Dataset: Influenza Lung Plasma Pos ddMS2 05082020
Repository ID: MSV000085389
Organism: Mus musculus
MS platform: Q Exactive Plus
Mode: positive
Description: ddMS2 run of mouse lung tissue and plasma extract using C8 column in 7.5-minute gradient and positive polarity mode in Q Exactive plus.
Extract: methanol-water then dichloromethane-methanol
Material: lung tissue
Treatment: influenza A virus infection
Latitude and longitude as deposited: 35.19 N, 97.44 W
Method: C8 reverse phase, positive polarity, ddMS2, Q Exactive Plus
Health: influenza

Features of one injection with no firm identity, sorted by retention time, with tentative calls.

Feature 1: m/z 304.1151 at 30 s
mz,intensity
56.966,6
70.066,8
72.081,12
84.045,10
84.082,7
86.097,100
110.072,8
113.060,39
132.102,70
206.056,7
Ranked ion formulas (unconfirmed): C12H14N7O3+ (81% of fragment height); C14H17F3NO3+ (76% of fragment height). Fragments with one fitting formula: 113.060 C6H9O2+, 110.072 C5H8N3+, 86.097 C5H12N+, 84.082 C5H10N+, 84.045 C4H6NO+, 72.081 C4H10N+, 70.066 C4H8N+.

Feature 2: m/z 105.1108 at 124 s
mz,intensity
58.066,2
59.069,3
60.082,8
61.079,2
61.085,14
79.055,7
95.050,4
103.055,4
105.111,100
Mass differences fit C2H6O to 59.069.

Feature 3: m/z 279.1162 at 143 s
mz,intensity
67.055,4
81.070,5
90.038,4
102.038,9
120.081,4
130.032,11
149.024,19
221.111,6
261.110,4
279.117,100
Fragments with one fitting formula: 120.081 C8H10N+, 81.070 C6H9+, 67.055 C5H7+.

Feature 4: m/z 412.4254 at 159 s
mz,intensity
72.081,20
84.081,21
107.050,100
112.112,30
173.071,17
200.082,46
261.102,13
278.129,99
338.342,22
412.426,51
Ion formula probably C25H54N3O+.
Annotated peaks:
- 412.426 = C25H54N3O+ (precursor)
- 338.342 = C22H44NO+ loss of C3H10N2
- 112.112 = C7H14N+
- 107.050 = C7H7O+
- 84.081 = C5H10N+
- 72.081 = C4H10N+

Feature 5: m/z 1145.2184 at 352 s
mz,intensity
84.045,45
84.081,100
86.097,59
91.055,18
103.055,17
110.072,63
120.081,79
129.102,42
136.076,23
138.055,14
Fragments with one fitting formula: 120.081 C8H10N+, 110.072 C5H8N3+, 103.055 C8H7+, 91.055 C7H7+, 86.097 C5H12N+, 84.081 C5H10N+, 84.045 C4H6NO+.

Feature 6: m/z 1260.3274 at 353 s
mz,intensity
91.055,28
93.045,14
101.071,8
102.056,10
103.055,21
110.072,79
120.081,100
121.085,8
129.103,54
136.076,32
Fragments with one fitting formula: 120.081 C8H10N+, 110.072 C5H8N3+, 103.055 C8H7+, 102.056 C4H8NO2+, 101.071 C4H9N2O+, 93.045 C5H5N2+, 91.055 C7H7+.

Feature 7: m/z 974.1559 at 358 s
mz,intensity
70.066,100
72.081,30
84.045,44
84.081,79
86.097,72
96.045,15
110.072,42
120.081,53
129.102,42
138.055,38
Fragments with one fitting formula: 120.081 C8H10N+, 110.072 C5H8N3+, 96.045 C5H6NO+, 86.097 C5H12N+, 84.081 C5H10N+, 84.045 C4H6NO+, 72.081 C4H10N+, 70.066 C4H8N+.

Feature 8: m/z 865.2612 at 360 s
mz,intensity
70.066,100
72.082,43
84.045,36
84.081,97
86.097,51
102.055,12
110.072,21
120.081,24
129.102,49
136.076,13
Fragments with one fitting formula: 120.081 C8H10N+, 110.072 C5H8N3+, 102.055 C4H8NO2+, 86.097 C5H12N+, 84.081 C5H10N+, 84.045 C4H6NO+, 72.082 C4H10N+, 70.066 C4H8N+.

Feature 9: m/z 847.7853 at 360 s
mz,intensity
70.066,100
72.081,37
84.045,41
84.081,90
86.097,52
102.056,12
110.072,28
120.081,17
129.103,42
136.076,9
Fragments with one fitting formula: 120.081 C8H10N+, 110.072 C5H8N3+, 102.056 C4H8NO2+, 86.097 C5H12N+, 84.081 C5H10N+, 84.045 C4H6NO+, 72.081 C4H10N+, 70.066 C4H8N+.

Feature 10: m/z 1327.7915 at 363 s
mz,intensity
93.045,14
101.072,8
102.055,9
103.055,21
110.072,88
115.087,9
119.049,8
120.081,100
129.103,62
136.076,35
Fragments with one fitting formula: 120.081 C8H10N+, 115.087 C5H11N2O+, 110.072 C5H8N3+, 103.055 C8H7+, 102.055 C4H8NO2+, 101.072 C4H9N2O+, 93.045 C5H5N2+.
